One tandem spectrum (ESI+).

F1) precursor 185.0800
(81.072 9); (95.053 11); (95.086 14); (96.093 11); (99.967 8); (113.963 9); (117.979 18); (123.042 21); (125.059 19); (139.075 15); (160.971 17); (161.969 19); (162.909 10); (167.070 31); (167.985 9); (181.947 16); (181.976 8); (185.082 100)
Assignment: Precursor loses H2O to 167.070, CH2O2 to 139.075, C2H4O2 to 125.059. By mass alone: 95.086 C7H11+. No confident formula. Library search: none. Elutes at 1.2 min.

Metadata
Organism or sample type: Homo sapiens
Mass spectrometer: maXis impact HD
Material: stool (fecal swab)
Method: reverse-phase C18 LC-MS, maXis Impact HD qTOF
Extract: 90% ethanol-water
Project: American Gut Phase 1 - Metabolomics
